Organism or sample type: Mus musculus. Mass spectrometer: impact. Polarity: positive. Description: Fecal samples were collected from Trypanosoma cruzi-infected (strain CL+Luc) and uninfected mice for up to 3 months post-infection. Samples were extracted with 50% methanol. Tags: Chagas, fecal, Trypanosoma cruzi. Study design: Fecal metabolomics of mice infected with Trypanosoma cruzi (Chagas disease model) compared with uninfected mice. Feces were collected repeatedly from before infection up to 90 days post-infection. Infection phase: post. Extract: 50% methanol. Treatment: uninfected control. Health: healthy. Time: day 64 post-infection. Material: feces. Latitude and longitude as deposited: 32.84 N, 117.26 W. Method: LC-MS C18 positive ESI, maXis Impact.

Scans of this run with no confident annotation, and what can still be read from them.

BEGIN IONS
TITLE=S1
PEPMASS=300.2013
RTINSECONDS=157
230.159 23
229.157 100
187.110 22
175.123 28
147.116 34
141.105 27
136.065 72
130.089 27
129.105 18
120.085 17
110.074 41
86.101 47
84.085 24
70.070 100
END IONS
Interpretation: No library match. Formula: undetermined.

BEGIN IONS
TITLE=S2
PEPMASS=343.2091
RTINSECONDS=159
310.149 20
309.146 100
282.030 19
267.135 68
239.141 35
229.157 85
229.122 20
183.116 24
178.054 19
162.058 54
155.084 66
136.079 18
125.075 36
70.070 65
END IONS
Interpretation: Likely calcium adduct ion: CaC16H35N2OS+. Confidence 0.60.

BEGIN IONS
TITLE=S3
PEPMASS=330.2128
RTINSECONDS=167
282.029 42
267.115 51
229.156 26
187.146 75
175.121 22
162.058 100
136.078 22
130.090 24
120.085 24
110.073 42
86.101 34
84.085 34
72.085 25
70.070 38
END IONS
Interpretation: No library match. Formula: undetermined.

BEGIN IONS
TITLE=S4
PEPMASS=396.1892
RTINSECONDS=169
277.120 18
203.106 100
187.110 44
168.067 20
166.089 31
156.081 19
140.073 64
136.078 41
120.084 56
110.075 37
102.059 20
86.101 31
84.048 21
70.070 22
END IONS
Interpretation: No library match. Formula: undetermined. Small ions: 140.073 C7H10NO2+.

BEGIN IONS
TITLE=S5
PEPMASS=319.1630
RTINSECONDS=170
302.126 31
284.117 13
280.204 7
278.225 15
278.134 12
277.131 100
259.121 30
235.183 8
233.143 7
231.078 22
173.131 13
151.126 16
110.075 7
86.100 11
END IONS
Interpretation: Likely metal adduct ion. Confidence 0.55.

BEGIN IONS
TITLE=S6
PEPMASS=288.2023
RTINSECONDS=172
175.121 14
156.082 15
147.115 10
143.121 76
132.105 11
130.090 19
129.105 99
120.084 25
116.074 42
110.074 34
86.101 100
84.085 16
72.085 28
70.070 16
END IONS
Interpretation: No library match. Formula: undetermined.

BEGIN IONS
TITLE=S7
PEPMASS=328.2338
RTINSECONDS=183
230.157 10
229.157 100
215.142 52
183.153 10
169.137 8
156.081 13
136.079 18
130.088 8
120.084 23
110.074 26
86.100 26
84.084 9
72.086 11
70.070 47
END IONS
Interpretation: Ion formula probably C14H34NO7+. This spectrum alone may not be enough to confirm it. Much of the strong signal is not assigned to this ion.

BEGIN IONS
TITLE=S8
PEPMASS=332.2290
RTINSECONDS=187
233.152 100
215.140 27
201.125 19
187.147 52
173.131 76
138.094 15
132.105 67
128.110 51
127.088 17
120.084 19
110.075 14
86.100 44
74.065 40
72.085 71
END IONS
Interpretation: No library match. Formula: undetermined. Small ions: 127.088 C6H11N2O+.

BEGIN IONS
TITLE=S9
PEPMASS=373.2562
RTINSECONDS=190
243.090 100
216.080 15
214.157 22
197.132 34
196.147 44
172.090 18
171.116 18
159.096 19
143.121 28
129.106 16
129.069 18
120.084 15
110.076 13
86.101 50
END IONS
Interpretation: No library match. Formula: undetermined.

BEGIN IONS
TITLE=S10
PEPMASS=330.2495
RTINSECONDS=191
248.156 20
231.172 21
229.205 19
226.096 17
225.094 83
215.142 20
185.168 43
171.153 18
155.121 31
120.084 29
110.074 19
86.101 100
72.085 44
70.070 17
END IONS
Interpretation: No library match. Formula: undetermined.

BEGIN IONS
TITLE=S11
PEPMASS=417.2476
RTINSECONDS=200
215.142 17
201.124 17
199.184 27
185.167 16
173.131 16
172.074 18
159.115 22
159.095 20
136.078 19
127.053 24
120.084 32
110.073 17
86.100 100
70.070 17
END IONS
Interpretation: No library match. Formula: undetermined.

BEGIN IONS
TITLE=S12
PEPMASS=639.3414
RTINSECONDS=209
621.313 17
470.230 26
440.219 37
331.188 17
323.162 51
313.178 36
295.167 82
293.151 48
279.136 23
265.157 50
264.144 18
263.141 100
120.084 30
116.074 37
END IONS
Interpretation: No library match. Tentative formulas, best first: C34H47N4O8+, score 0.15.

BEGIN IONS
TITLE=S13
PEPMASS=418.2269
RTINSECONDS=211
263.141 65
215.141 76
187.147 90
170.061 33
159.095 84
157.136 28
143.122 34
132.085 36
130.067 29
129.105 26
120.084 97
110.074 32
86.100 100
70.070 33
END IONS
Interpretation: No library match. Formula: undetermined.

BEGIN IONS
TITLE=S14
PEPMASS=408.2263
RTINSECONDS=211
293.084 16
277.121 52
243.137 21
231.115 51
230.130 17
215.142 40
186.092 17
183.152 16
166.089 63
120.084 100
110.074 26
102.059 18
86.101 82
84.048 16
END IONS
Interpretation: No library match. Formula: undetermined.

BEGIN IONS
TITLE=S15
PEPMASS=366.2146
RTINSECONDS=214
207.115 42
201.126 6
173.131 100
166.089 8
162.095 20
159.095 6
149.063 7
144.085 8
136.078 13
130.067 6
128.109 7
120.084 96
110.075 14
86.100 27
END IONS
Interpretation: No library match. Formula: undetermined. Small ions: 130.067 C9H8N+, 128.109 C7H14NO+.

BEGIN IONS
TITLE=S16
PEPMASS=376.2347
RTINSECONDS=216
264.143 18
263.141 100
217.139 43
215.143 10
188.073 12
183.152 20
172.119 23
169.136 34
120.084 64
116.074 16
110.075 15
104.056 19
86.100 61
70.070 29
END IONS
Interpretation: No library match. Formula: undetermined. Small ions: 172.119 C6H14N5O+, 169.136 C9H17N2O+.

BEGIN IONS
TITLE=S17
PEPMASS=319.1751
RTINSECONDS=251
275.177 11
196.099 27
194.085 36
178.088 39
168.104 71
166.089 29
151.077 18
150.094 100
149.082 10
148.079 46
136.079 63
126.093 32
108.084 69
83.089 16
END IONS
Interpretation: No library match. Formula: undetermined. Small ions: 126.093 C7H12NO+.

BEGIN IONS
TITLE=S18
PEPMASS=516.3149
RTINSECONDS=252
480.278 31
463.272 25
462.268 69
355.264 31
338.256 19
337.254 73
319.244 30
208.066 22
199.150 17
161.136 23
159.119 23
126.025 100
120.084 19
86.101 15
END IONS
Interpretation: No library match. Formula: undetermined.

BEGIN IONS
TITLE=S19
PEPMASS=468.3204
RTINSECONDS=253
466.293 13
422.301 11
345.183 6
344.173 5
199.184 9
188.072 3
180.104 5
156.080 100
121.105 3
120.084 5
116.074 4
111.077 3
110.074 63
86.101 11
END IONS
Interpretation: [M+H]+ of C28H41N3O3; a weak lead is CCC=CCC=CCC=CCC=CCC=CCCCCCC(=O)NC(Cc1ncc[nH]1)C(=O)O or something close to it. A better scan would help confirm this. Confidence 0.50.
Structure candidates for C28H41N3O3 [M+H]+, most likely first: CCC=CCC=CCC=CCC=CCC=CCCCCCC(=O)NC(Cc1ncc[nH]1)C(=O)O, p=0.15; not listed, p=0.85

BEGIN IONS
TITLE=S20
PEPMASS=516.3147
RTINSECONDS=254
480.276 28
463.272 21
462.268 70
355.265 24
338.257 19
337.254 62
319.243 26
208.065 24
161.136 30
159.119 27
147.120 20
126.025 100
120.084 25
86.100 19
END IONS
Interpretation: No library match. Formula: undetermined.

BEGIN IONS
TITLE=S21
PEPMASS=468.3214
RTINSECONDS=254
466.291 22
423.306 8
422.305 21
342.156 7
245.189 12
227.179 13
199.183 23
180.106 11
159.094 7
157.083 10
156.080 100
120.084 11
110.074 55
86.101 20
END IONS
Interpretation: [M+H]+ of C28H41N3O3; a weak lead is CCC=CCC=CCC=CCC=CCC=CCCCCCC(=O)NC(Cc1ncc[nH]1)C(=O)O or something close to it. A better scan would help confirm this. Confidence 0.59.
Structure candidates for C28H41N3O3 [M+H]+, most likely first: CCC=CCC=CCC=CCC=CCC=CCCCCCC(=O)NC(Cc1ncc[nH]1)C(=O)O, p=0.18; not listed, p=0.82

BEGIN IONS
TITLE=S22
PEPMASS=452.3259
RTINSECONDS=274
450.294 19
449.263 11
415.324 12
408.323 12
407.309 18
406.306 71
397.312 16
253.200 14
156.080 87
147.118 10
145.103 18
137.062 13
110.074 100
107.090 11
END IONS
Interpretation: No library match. Formula: undetermined. Small ions: 147.118 C11H15+.

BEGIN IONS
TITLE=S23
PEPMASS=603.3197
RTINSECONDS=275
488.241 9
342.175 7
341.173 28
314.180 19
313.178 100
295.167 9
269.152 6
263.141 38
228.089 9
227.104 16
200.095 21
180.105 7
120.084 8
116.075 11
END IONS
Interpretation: Ion formula probably C34H43N4O6+. A better scan would help confirm this. Confidence 0.62.

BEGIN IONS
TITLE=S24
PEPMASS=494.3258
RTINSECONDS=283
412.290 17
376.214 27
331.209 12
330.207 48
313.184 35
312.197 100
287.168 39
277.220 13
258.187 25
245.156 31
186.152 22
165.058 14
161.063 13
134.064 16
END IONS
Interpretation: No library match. Formula: undetermined.

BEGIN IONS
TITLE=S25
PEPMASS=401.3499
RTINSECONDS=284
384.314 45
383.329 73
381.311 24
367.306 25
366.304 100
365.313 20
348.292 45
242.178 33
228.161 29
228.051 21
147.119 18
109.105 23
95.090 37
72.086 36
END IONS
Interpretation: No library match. Formula: undetermined.

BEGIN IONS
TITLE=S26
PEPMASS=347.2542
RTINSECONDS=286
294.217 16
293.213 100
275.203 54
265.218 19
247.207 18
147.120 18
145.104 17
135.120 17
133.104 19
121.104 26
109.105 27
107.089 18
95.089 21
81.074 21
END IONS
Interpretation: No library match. Formula: undetermined.

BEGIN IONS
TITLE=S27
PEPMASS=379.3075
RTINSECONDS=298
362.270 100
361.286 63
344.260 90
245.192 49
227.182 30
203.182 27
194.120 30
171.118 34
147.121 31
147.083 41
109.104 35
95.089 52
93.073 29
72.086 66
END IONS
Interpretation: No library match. Formula: undetermined. Small ions: 171.118 C13H15+.

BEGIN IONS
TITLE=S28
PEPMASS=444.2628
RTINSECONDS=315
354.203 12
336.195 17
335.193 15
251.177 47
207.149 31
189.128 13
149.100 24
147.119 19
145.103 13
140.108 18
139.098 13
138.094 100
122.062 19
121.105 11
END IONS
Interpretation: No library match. Formula: undetermined. Small ions: 147.119 C11H15+, 145.103 C11H13+.

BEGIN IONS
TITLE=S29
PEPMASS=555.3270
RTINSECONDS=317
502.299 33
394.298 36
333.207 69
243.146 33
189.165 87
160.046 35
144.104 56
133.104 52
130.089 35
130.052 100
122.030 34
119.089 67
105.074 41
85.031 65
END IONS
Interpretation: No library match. Formula: undetermined.
